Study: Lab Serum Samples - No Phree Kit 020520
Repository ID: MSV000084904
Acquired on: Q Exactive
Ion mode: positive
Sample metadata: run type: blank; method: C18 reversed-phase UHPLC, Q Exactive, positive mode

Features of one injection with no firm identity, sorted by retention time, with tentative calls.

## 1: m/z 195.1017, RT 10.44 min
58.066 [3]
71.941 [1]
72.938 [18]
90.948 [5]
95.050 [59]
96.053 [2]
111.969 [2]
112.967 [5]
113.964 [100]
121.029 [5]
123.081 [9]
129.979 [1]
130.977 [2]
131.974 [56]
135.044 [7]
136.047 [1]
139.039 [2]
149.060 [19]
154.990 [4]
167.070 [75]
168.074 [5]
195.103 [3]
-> Ion formula probably C11H15O3+. Much of the strong signal is not assigned to this ion.

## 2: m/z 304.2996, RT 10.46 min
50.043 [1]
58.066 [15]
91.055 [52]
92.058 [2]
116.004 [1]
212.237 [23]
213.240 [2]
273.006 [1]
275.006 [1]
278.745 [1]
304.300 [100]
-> [M]+ of C21H38N; a weak lead is Benzododecinium, CCCCCCCCCCCC[N+](C)(C)Cc1ccccc1 or something close to it. Likely class: Benzene and substituted derivatives. (p = 0.52).
Ranked candidates for C21H38N [M]+: Benzododecinium, CCCCCCCCCCCC[N+](C)(C)Cc1ccccc1, p=52%; not listed, p=48%
Assigned peaks: 58.066 = C3H8N+; 91.055 = C7H7+; 212.237 = C14H30N+ (loss of C7H8); 304.300 = C21H38N+ precursor

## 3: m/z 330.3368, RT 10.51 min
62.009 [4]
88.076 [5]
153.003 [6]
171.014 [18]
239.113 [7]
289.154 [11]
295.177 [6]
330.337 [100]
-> Ion formula probably C20H44NO2+.

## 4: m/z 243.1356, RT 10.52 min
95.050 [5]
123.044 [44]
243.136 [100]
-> Ion formula probably C14H20NaO2+. A better scan would help confirm this. (p = 0.70).
Ranked candidates for C14H20O2 [M+Na]+: 3-Phenylpropyl isovalerate, CC(C)CC(=O)OCCCc1ccccc1, p=18%; not listed, p=82%
Assigned peaks: 95.050 = C6H7O+ (loss of C8H13NaO); 123.044 = C7H7O2+ (loss of C7H13Na); 243.136 = C14H20NaO2+ precursor

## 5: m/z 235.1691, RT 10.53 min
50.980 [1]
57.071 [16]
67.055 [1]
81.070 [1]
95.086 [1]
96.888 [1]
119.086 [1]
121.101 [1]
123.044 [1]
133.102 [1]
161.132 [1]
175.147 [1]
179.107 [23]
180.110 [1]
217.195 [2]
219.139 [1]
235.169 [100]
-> Tentatively 3,5-Ditert-butyl-4-hydroxybenzaldehyde, CC(C)(C)c1cc(C=O)cc(C(C)(C)C)c1O (C15H22O2, [M+H]+). (p = 0.50).
Ranked candidates for C15H22O2 [M+H]+: 3,5-Ditert-butyl-4-hydroxybenzaldehyde, CC(C)(C)c1cc(C=O)cc(C(C)(C)C)c1O, p=50%; 3,5-Di-tert-butylsalicylaldehyde, CC(C)(C)c1cc(C=O)c(O)c(C(C)(C)C)c1, p=6%; not listed, p=44%
Assigned peaks: 57.071 = C4H9+ (loss of C11H14O2); 95.086 = C7H11+ (loss of C8H12O2); 123.044 = C7H7O2+ (loss of C8H16); 179.107 = C11H15O2+ (loss of C4H8); 235.169 = C15H23O2+ precursor

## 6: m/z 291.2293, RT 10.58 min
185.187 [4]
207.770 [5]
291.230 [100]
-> Ion formula C17H32NaO2+; adduct and structure open. Another ion of the same compound would help confirm this.

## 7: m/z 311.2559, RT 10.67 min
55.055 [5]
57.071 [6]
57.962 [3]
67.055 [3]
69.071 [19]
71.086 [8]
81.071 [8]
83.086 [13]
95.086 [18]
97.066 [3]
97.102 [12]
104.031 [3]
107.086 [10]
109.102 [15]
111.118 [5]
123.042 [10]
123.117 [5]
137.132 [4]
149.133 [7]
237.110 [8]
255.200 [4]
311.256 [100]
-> Small ions: 111.118 C8H15+, 109.102 C8H13+, 107.086 C8H11+, 97.102 C7H13+, 97.066 C6H9O+, 95.086 C7H11+, 83.086 C6H11+, 81.071 C6H9+, 71.086 C5H11+, 69.071 C5H9+, 67.055 C5H7+.

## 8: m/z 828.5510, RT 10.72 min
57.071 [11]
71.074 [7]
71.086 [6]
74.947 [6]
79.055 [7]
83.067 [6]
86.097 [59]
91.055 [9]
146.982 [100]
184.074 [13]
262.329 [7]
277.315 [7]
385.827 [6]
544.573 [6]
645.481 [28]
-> Likely the lipid PC 38:6 (C46H80NO8P, [M+Na]+). (p = 0.86).
Assigned peaks: 57.071 = C4H9+; 71.086 = C5H11+; 79.055 = C6H7+; 86.097 = C5H12N+; 91.055 = C7H7+; 146.982 = C2H5NaO4P+

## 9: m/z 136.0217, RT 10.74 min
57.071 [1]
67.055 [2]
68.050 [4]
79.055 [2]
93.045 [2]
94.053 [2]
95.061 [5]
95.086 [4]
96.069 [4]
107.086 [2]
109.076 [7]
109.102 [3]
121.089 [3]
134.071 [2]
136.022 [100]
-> Not annotated.

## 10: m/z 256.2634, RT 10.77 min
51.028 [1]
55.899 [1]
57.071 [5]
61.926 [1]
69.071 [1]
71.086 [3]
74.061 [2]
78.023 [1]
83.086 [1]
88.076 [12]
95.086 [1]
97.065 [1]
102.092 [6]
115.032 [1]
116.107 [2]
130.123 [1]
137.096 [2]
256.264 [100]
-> [M+H]+ of C16H33NO; probably Palmitamide, CCCCCCCCCCCCCCCC(N)=O or a near isomer. (p = 0.86).
Ranked candidates for C16H33NO [M+H]+: Palmitamide, CCCCCCCCCCCCCCCC(N)=O, p=46%; not listed, p=54%
Assigned peaks: 57.071 = C4H9+ (loss of C12H25NO); 69.071 = C5H9+ (loss of C11H25NO); 71.086 = C5H11+ (loss of C11H23NO); 74.061 = C3H8NO+ (loss of C13H26); 83.086 = C6H11+ (loss of C10H23NO); 88.076 = C4H10NO+ (loss of C12H24); 95.086 = C7H11+ (loss of C9H23NO); 97.065 = C6H9O+ (loss of C10H25N); 102.092 = C5H12NO+ (loss of C11H22); 116.107 = C6H14NO+ (loss of C10H20); 130.123 = C7H16NO+ (loss of C9H18); 256.264 = C16H34NO+ precursor

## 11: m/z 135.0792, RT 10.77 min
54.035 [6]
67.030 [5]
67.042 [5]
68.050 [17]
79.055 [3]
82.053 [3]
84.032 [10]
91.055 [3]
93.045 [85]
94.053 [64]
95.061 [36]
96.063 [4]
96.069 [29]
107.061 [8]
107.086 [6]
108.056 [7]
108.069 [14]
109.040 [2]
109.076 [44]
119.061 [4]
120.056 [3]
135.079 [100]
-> Mass differences fit HCN to 108.069. Small ions: 108.056 C5H6N3+, 107.086 C8H11+, 107.061 C6H7N2+, 95.061 C5H7N2+, 93.045 C5H5N2+, 68.050 C4H6N+, 67.030 C3H3N2+.

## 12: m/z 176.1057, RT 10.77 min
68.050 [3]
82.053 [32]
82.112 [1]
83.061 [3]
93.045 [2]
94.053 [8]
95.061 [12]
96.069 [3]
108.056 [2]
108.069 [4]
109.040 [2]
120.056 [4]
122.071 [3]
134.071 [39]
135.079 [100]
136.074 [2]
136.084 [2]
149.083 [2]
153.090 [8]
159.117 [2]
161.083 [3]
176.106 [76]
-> Small ions: 134.071 C7H8N3+.

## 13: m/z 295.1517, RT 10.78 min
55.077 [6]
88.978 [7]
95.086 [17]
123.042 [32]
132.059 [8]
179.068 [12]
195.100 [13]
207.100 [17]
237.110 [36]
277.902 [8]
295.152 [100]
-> C14H24NaO5+; most likely C14H24O5 as [M+Na]+. No structure assigned. (p = 0.76).
Ranked candidates for C14H24O5 [M+Na]+: CC(CC1COC(C)(C)O1)C1OC(C)(C)OC1C=O, p=5%; CC=CC1OC(C)(C)OC1C(O)C1COC(C)(C)O1, p=5%; not listed, p=90%
Assigned peaks: 95.086 = C7H11+; 123.042 = C5H8NaO2+ (loss of C9H16O3); 179.068 = C8H12NaO3+ (loss of C6H12O2); 195.100 = C9H16NaO3+ (loss of C5H8O2); 207.100 = C10H16NaO3+ (loss of C4H8O2); 295.152 = C14H24NaO5+ precursor

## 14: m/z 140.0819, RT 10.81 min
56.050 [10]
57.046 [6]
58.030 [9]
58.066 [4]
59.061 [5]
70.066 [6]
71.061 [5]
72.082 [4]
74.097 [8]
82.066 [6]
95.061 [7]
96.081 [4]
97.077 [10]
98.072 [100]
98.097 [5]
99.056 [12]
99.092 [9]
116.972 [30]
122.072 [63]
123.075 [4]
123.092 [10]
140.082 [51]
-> C6H10N3O+; most likely C6H9N3O as [M+H]+. No structure assigned. (p = 0.85).
Assigned peaks: 56.050 = C3H6N+ (loss of C3H4N2O); 57.046 = C2H5N2+ (loss of C4H5NO); 58.030 = C2H4NO+ (loss of C4H6N2); 58.066 = C3H8N+ (loss of C3H2N2O); 59.061 = C2H7N2+ (loss of C4H3NO); 70.066 = C4H8N+ (loss of C2H2N2O); 71.061 = C3H7N2+ (loss of C3H3NO); 72.082 = C4H10N+ (loss of C2N2O); 82.066 = C5H8N+ (loss of CH2N2O); 95.061 = C5H7N2+ (loss of CH3NO); 97.077 = C5H9N2+ (loss of HNCO); 98.072 = C4H8N3+ (loss of C2H2O); 99.056 = C4H7N2O+ (loss of C2H3N); 122.072 = C6H8N3+ (loss of H2O); 140.082 = C6H10N3O+ precursor

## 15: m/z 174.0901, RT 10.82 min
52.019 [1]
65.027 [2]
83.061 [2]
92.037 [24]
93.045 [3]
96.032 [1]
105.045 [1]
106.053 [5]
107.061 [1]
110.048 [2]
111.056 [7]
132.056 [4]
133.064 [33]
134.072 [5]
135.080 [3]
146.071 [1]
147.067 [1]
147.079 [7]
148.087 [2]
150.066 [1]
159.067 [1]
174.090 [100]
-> Mass differences fit HCN to 147.079. Small ions: 134.072 C7H8N3+, 132.056 C7H6N3+.

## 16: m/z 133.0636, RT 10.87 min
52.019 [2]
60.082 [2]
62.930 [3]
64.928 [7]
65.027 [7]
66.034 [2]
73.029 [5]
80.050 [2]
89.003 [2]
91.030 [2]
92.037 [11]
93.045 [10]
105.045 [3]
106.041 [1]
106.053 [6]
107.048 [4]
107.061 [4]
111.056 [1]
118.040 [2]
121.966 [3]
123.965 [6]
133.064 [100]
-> Mass differences fit HCN to 106.053. Small ions: 118.040 C6H4N3+, 105.045 C6H5N2+, 93.045 C5H5N2+, 91.030 C5H3N2+, 80.050 C5H6N+, 66.034 C4H4N+.

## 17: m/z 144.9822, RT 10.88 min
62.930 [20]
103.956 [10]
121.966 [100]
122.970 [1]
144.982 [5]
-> Likely inorganic or metal-containing ion. (p = 0.80)

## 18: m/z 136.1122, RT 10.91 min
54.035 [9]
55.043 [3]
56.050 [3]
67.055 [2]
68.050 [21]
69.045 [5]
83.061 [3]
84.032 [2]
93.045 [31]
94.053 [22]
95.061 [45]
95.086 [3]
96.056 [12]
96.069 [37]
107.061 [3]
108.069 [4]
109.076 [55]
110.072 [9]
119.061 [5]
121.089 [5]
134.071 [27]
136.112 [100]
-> Ion formula probably C9H14N+.

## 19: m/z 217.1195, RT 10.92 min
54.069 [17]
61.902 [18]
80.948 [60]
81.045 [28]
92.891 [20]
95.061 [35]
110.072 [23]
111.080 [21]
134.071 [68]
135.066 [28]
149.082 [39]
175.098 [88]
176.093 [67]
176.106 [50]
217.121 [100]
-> Ion formula probably C10H13N6+. Another ion of the same compound would help confirm this. (p = 0.57).
Assigned peaks: 81.045 = C4H5N2+ (loss of C6H8N4); 95.061 = C5H7N2+ (loss of C5H6N4); 110.072 = C5H8N3+ (loss of C5H5N3); 134.071 = C7H8N3+ (loss of C3H5N3); 135.066 = C6H7N4+ (loss of C4H6N2); 149.082 = C7H9N4+ (loss of C3H4N2); 175.098 = C9H11N4+ (loss of CH2N2); 176.093 = C8H10N5+ (loss of C2H3N); 176.106 = C9H12N4+•; 217.121 = C10H13N6+ precursor

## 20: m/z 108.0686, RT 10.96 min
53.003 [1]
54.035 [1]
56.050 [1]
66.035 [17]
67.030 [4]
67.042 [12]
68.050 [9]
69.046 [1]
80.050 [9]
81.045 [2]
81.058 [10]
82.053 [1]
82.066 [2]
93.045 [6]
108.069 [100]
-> Mass differences fit HCN to 81.058. Small ions: 93.045 C5H5N2+, 81.045 C4H5N2+, 80.050 C5H6N+, 68.050 C4H6N+, 67.030 C3H3N2+, 66.035 C4H4N+, 56.050 C3H6N+.

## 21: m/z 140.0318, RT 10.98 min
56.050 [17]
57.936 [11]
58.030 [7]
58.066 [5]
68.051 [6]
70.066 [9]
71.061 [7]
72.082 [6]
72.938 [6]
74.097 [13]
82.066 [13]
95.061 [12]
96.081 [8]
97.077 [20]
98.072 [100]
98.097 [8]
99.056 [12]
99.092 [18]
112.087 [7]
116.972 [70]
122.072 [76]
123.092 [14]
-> Unknown.

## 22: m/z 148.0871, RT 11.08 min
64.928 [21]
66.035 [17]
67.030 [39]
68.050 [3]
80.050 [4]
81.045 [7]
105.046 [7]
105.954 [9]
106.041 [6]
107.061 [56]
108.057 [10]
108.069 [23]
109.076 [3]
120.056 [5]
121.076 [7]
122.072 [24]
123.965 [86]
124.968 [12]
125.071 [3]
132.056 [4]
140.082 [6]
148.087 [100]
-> Ion formula C8H10N3+; adduct and structure open. (p = 0.93).
Assigned peaks: 66.035 = C4H4N+ (loss of C4H6N2); 67.030 = C3H3N2+ (loss of C5H7N); 80.050 = C5H6N+ (loss of C3H4N2); 81.045 = C4H5N2+ (loss of C4H5N); 105.046 = C6H5N2+ (loss of C2H5N); 106.041 = C5H4N3+ (loss of C3H6); 107.061 = C6H7N2+ (loss of C2H3N); 108.057 = C5H6N3+ (loss of C3H4); 108.069 = C6H8N2+•; 120.056 = C6H6N3+ (loss of C2H4); 121.076 = C7H9N2+ (loss of HCN); 122.072 = C6H8N3+ (loss of C2H2); 132.056 = C7H6N3+ (loss of CH4); 148.087 = C8H10N3+ precursor
